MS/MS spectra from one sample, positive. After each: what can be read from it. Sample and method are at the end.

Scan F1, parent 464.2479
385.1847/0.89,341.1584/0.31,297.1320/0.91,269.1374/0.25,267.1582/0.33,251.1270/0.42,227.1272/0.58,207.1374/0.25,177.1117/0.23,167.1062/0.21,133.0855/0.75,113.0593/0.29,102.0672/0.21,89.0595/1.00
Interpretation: Ion C21H38NO10+, likely [M+NH4]+ of C21H34O10; structure open. A better scan would help confirm this. Eluted at 3.0 min.

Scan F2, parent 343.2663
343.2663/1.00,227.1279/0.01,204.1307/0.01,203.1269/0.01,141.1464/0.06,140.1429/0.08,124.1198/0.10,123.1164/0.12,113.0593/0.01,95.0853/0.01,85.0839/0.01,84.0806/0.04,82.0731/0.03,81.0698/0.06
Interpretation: Small ions: 140.1429 C9H18N+, 123.1164 C9H15+, 95.0853 C7H11+, 84.0806 C5H10N+, 81.0698 C6H9+. Often a marker: 84.0806 (lysine or pipecolate immonium); isomers are possible. Eluted at 3.0 min.

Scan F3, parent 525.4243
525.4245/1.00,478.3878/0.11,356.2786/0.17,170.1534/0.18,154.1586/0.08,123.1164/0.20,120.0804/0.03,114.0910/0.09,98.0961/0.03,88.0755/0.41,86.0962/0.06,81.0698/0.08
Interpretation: Tentatively CN1C(C)(C)CC(OC(=O)CCCCCCCCC(=O)OC2(O)CC(C)(C)N(C)C(C)(C)C2)CC1(C)C or a related isomer (C30H56N2O5, [M+H]+). Class: Fatty Acyls. Eluted at 3.0 min.

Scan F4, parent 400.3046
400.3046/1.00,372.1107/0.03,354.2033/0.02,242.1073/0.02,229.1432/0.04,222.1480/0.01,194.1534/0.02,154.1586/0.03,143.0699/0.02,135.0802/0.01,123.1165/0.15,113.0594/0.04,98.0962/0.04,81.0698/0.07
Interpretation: Tentative composition C22H42NO5+. Eluted at 3.0 min.

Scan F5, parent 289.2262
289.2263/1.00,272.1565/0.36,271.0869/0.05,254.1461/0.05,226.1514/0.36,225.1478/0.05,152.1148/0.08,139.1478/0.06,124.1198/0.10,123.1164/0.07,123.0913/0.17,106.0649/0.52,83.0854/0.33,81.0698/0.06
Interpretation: Ion C18H29N2O+, likely [M+H]+ of C18H28N2O; structure open. Eluted at 3.0 min.
Candidates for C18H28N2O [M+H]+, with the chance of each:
CC1CCC(C(C)C)C(C(=O)NCCc2ccccn2)C1 (0.38)
something else (0.62)

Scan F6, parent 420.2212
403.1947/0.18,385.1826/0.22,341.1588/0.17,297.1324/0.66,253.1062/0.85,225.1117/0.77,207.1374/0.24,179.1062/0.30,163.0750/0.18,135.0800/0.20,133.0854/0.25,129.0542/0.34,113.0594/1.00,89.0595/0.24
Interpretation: Ion C19H34NO9+, likely [M+NH4]+ of C19H30O9; structure open. Eluted at 3.0 min.

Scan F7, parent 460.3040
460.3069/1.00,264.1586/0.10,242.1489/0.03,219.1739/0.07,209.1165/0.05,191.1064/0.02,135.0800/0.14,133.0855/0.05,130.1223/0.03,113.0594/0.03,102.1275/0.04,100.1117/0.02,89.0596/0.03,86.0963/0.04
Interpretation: Tentative composition C27H42NO5+. Eluted at 3.1 min.

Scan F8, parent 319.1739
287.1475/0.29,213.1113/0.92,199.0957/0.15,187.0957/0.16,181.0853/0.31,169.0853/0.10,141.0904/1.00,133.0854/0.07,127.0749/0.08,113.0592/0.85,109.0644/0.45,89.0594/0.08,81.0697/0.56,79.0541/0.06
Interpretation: Tentative composition C15H27O7+. Eluted at 3.1 min.
Candidates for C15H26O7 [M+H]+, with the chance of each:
COCCOC(=O)C1CCC(C(=O)OCCOCCO)CC1 (0.15)
something else (0.85)

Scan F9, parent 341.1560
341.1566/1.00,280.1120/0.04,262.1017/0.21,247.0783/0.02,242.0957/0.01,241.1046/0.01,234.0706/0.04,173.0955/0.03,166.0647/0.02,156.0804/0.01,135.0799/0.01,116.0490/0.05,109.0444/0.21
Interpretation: Tentative composition C15H26NaO7+. Another ion of the same compound would help confirm this. Eluted at 3.1 min.

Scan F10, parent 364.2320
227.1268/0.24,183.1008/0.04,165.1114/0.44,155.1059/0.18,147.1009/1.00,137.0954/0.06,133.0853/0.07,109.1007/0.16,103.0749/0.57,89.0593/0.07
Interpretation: Tentative composition C17H34NO7+. Eluted at 3.2 min.

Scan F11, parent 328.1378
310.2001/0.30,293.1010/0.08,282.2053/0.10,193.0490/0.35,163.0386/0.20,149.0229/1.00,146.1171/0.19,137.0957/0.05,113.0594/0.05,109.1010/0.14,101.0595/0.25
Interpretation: Tentative composition C15H22NO7+. Eluted at 3.2 min.

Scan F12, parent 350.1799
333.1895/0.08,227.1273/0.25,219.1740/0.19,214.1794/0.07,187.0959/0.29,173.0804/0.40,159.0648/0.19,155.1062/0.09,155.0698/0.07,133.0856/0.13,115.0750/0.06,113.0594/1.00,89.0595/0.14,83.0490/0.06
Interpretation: Candidate ion formulas, none certain: C15H28NO8+, score 0.55. If right, neutral C15H24O8, [M+NH4]+. Small ions: 159.0648 C7H11O4+, 155.1062 C9H15O2+, 133.0856 C6H13O3+, 113.0594 C6H9O2+, 89.0595 C4H9O2+. Eluted at 3.2 min.

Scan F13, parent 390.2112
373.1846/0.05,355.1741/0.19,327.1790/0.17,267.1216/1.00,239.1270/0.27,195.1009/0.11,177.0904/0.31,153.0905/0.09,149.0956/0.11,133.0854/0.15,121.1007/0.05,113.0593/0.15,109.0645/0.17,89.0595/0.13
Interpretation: Ion C18H32NO8+, likely [M+NH4]+ of C18H28O8; structure open. Eluted at 3.2 min.

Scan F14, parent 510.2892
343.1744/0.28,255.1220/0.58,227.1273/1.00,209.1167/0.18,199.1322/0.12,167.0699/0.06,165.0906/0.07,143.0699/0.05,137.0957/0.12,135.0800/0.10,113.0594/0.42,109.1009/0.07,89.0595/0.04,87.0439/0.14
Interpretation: Small ions: 137.0957 C9H13O+, 135.0800 C9H11O+, 113.0594 C6H9O2+, 109.1009 C8H13+, 87.0439 C4H7O2+. Eluted at 3.2 min.

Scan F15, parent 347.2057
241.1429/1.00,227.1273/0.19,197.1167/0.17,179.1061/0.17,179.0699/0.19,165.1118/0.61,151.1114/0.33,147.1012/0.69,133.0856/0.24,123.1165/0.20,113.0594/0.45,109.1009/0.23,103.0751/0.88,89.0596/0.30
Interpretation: Candidate ion formulas, none certain: C17H31O7+, score 0.67. If right, neutral C17H30O7, [M+H]+. Small ions: 165.1118 C7H17O4+, 151.1114 C10H15O+, 147.1012 C7H15O3+, 113.0594 C6H9O2+, 103.0751 C5H11O2+. Eluted at 3.2 min.

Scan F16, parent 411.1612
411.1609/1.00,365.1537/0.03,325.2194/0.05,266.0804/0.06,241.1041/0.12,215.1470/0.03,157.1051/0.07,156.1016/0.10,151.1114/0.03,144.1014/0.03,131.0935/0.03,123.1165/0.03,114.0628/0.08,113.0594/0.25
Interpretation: Small ions: 156.1016 C8H14NO2+, 151.1114 C10H15O+, 144.1014 C7H14NO2+, 123.1165 C9H15+, 113.0594 C6H9O2+. Eluted at 3.3 min.

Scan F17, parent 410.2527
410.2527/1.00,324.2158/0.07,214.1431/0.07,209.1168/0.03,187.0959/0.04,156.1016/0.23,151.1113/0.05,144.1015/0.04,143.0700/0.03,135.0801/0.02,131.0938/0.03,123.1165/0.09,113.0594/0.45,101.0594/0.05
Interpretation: Tentative composition C22H36NO6+. Eluted at 3.3 min.

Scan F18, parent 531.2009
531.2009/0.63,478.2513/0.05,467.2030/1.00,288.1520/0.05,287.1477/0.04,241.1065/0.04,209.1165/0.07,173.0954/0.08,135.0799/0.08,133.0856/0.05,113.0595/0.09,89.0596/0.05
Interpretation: Small ions: 135.0799 C9H11O+, 133.0856 C6H13O3+, 113.0595 C6H9O2+, 89.0596 C4H9O2+. Eluted at 3.4 min.

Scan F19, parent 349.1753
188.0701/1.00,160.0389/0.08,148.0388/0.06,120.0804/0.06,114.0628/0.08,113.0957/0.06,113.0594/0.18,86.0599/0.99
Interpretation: Ion C18H25N2O5+, likely [M+H]+ of C18H24N2O5; structure open. Class: Carboxylic acids and derivatives. A better scan would help confirm this. Eluted at 3.4 min.

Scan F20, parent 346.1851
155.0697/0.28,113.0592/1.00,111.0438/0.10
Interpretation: Ion C16H28NO7+, likely [M+NH4]+ of C16H24O7; structure open. Eluted at 3.4 min.

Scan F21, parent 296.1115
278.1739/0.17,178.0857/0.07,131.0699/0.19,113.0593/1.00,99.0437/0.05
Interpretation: Tentative composition C14H18NO6+. Eluted at 3.5 min.
Candidates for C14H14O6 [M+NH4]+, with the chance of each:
2-[2-(2-methylprop-2-enoyloxy)ethoxycarbonyl]benzoic acid, C=C(C)C(=O)OCCOC(=O)c1ccccc1C(=O)O (0.32)
something else (0.68)

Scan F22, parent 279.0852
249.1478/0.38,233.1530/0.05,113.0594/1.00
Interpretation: Tentative composition C14H15O6+. Eluted at 3.5 min.
Candidates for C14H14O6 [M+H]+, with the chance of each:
2-[2-(2-methylprop-2-enoyloxy)ethoxycarbonyl]benzoic acid, C=C(C)C(=O)OCCOC(=O)c1ccccc1C(=O)O (0.43)
something else (0.57)

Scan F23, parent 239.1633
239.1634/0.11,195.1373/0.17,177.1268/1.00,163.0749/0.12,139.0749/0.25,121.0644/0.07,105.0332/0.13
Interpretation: Ion C14H23O3+, likely [M+H]+ of C14H22O3; structure open. Eluted at 3.5 min.

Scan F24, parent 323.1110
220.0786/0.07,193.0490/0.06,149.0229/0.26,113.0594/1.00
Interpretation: Ion C16H19O7+, likely [M+H]+ of C16H18O7; structure open. Eluted at 3.5 min.
Candidates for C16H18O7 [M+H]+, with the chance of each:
C=C(C)C(=O)OCCOC(=O)c1ccccc1C(=O)OCCO (0.37)
C=C(C)C(=O)C(O)COC(=O)c1ccccc1C(=O)OCCO (0.10)
C=C(C)C(=O)OCCOCCOC(=O)c1ccccc1C(=O)O (0.09)
C=C(C)C(=O)OCCOC(=O)c1ccccc1C(=O)OC(C)O (0.05)
something else (0.39)

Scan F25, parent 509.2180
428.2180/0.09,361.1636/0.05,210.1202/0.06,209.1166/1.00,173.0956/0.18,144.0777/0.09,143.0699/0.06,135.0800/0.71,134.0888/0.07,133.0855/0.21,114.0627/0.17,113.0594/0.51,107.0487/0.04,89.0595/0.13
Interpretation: Candidate ion formulas, none certain: C26H37O8S+, score 0.17. Small ions: 143.0699 C7H11O3+, 135.0800 C9H11O+, 133.0855 C6H13O3+, 113.0594 C6H9O2+, 89.0595 C4H9O2+. Often a marker: 133.0855 (polyethylene glycol unit); isomers are possible. Eluted at 3.5 min.

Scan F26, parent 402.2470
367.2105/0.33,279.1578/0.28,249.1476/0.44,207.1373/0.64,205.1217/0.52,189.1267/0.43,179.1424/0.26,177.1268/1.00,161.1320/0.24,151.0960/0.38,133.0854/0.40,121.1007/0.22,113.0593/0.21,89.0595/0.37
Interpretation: Tentative composition C20H36NO7+. Eluted at 3.6 min.

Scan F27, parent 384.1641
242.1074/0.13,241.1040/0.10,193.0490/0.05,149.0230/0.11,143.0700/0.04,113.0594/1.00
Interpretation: Candidate ion formulas, none certain: C18H26NO8+, score 0.50. Small ions: 113.0594 C6H9O2+. Eluted at 3.6 min.

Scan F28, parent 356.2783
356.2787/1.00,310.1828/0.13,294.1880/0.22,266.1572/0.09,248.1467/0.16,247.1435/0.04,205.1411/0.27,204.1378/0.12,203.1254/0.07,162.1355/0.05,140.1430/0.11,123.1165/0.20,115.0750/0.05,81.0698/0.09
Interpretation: Tentative composition C20H38NO4+. Eluted at 3.6 min.

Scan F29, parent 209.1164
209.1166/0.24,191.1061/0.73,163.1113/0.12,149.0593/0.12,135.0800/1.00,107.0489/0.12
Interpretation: Ion formula C12H17O3+; adduct and structure open. A better scan would help confirm this. Eluted at 3.6 min.

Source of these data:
Organism or sample type: Homo sapiens
MS platform: Q Exactive
Clinical group: no disease reported
Method: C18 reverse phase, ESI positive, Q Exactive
Extract: methanol-water (1:1)
Material: tooth powder
Dataset: phase2 1000 teeth
Keywords: Teeth, Stains
